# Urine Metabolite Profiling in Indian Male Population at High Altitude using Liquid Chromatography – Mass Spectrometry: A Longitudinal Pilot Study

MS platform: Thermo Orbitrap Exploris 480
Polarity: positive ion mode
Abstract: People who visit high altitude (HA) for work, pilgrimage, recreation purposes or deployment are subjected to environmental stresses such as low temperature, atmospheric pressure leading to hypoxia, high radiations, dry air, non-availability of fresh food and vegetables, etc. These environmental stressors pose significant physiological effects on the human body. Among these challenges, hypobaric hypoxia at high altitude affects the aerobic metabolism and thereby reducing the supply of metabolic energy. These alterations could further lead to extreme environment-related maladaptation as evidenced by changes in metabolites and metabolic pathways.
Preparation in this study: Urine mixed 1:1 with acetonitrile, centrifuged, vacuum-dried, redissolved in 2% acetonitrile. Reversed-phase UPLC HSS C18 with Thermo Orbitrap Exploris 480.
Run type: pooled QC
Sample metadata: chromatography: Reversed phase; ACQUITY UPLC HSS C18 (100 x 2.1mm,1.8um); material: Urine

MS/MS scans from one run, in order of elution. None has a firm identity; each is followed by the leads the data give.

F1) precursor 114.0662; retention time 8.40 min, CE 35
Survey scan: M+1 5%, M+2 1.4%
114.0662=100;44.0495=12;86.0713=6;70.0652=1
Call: C4H8N3O+; most likely C4H7N3O as [M+H]+. No structure assigned.
Structure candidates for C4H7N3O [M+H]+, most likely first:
- Creatinine, CN1CC(=O)NC1=N (0.30)
- something else (0.70)
Peak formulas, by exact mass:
- 44.0495 C2H6N+
- 86.0713 C3H8N3+
- 114.0662 C4H8N3O+ precursor

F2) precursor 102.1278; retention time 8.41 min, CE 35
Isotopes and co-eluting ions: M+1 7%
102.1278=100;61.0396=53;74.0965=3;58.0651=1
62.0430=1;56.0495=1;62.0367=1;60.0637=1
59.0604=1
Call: Ion formula C6H16N+; adduct and structure open.

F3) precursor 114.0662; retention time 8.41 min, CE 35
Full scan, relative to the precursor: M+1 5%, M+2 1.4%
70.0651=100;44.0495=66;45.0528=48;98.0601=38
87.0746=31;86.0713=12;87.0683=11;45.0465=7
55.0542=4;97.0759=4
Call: C4H8N3O+; most likely C4H7N3O as [M+H]+. No structure assigned.

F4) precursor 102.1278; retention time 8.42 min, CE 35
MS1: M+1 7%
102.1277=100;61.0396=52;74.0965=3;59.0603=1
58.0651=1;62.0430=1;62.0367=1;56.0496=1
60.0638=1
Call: Ion formula C6H16N+; adduct and structure open.

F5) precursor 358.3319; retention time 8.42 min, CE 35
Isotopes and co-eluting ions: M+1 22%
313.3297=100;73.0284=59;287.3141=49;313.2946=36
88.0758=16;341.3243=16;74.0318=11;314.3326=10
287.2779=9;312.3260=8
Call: Best ion formula, uncertain: C21H44NO3+. Some main peaks are unassigned, so the spectrum may be mixed.

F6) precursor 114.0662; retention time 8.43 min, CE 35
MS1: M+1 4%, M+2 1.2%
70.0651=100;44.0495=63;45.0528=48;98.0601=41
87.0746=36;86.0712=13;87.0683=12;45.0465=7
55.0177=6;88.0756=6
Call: C4H8N3O+; most likely C4H7N3O as [M+H]+. No structure assigned.

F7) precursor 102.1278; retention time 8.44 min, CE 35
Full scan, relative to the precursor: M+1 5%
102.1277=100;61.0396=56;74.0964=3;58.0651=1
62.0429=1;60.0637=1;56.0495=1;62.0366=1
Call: Ion formula C6H16N+; adduct and structure open.

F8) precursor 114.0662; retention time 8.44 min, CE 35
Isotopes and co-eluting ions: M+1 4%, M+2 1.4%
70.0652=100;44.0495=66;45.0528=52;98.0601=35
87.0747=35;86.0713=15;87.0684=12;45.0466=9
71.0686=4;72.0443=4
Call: C4H8N3O+; most likely C4H7N3O as [M+H]+. No structure assigned.
